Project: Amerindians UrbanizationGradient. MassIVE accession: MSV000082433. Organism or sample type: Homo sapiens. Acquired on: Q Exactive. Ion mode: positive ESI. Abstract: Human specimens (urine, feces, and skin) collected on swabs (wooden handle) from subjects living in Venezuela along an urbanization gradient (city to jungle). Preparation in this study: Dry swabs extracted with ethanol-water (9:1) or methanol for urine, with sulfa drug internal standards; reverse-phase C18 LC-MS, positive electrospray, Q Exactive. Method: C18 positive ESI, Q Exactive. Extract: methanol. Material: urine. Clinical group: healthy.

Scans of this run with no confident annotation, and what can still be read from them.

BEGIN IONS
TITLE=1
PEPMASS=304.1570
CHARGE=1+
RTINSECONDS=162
79.055 7 C6H7+
81.070 8 C6H9+
85.029 10 C4H5O2+
97.065 7 C6H9O+
107.049 17 C7H7O+
119.086 9 C9H11+
121.101 26 C9H13+
131.086 24 C10H11+
135.117 12 C10H15+
145.101 53 C11H13+
149.096 19 C10H13O+
163.112 43 C11H15O+
173.096 27 C12H13O+
180.102 10 C10H14NO2+
181.122 12 C11H17O2+
191.107 100 C12H15O2+
209.117 77 C12H17O3+ loss of C2H9NOS
223.079 9 C12H15O2S+ loss of C2H11NO2
227.128 46 C12H19O4+ loss of C2H7NS
241.089 7 C12H17O3S+ loss of C2H9NO
287.131 41 C14H23O4S+ loss of NH3
304.158 12 C14H26NO4S+ (precursor)
END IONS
Best ion formula, uncertain: C14H26NO4S+. This scan alone may not settle the call.

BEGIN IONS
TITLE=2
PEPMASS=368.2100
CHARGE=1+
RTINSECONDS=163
60.081 26 C3H10N+
85.029 92 C4H5O2+
91.054 8 C7H7+
105.070 13 C8H9+
107.049 10 C7H7O+
119.086 33 C9H11+
121.065 8 C8H9O+
129.070 4 C10H9+
133.101 7 C10H13+
143.086 7 C11H11+
144.102 9 C7H14NO2+
145.065 4 C10H9O+
147.081 20 C10H11O+
157.050 5 C7H9O4+
161.096 21 C11H13O+
165.091 5 C10H13O2+
171.081 7 C12H11O+
179.107 6 C11H15O2+
189.091 23 C12H13O2+
207.102 7 C12H15O3+
291.122 5 C16H19O5+ loss of C3H11NO
368.207 100 C19H30NO6+ (precursor)
END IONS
Ion C19H30NO6+, likely [M+H]+ of C19H29NO6; structure open.

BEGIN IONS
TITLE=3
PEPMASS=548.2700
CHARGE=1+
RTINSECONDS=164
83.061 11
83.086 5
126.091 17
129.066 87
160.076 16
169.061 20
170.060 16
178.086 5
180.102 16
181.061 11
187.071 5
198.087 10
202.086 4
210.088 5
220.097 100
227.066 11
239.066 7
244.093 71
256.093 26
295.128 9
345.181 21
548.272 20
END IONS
Small ions: 169.061 C7H9N2O3+, 129.066 C5H9N2O2+, 83.086 C6H11+, 83.061 C4H7N2+. Formula: undetermined. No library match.

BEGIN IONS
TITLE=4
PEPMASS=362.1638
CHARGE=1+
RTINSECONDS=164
67.055 6 C5H7+
76.022 8 C2H6NS+
76.040 7 C2H6NO2+
81.070 22 C6H9+
93.070 9 C7H9+
95.086 13 C7H11+
105.001 6 C3H5O2S+
107.049 10 C7H7O+
121.065 19 C8H9O+
122.027 100 C3H8NO2S+
135.117 12 C10H15+
145.101 6 C11H13+
149.133 8 C11H17+
159.117 15 C12H15+
169.101 6 C13H13+
177.128 22 C12H17O+
187.112 19 C13H15O+
195.138 18 C12H19O2+
205.122 35 C13H17O2+
223.133 17 C13H19O3+
241.143 27 C13H21O4+
362.164 7 C16H28NO6S+ (precursor)
END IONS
Ion C16H28NO6S+, likely [M+H]+ of C16H27NO6S; structure open. Class: Carboxylic acids and derivatives.

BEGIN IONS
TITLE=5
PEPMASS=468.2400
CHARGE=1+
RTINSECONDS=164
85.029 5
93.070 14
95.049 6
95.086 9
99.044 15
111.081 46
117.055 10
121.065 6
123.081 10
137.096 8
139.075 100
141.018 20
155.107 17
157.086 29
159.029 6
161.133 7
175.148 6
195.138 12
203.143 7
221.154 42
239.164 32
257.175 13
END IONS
Small ions: 161.133 C12H17+, 117.055 C5H9O3+, 95.086 C7H11+, 93.070 C7H9+, 85.029 C4H5O2+. Ranked ion formulas (unconfirmed): C27H34NO6+, score 0.27. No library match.

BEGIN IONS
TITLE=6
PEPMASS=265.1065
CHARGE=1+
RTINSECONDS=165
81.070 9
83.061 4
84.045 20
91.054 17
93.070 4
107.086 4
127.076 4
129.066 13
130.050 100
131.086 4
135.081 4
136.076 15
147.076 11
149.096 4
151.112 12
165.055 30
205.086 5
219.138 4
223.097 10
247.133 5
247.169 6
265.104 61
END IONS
Best ion formula, uncertain: C12H18NaO5+. This scan alone may not settle the call. Much of the strong signal is not assigned to this ion.

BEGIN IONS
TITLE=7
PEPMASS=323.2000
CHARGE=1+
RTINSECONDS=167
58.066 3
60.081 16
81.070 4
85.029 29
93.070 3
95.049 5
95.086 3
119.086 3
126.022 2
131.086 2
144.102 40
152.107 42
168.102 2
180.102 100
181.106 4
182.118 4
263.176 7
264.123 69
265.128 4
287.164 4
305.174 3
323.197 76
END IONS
Small ions: 85.029 C4H5O2+, 60.081 C3H10N+. Possible markers: 85.029 (the acylcarnitine marker). Formula: undetermined. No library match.

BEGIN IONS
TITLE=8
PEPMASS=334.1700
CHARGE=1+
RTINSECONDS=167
57.070 6 C4H9+
69.070 7 C5H9+
77.006 13 C2H5OS+
79.054 15 C6H7+
81.070 11 C6H9+
93.070 21 C7H9+
94.032 17 C2H8NOS+
95.086 12 C7H11+
107.086 11 C8H11+
121.101 6 C9H13+
122.027 17 C3H8NO2S+
125.060 21 C7H9O2+
133.101 13 C10H13+
135.117 100 C10H15+
139.075 18 C8H11O2+
149.133 17 C11H17+
159.092 14
177.128 21 C12H17O+
188.071 13
195.138 63 C12H19O2+
213.149 16 C12H21O3+
287.139 6
END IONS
Best ion formula, uncertain: C15H28NO5S+.
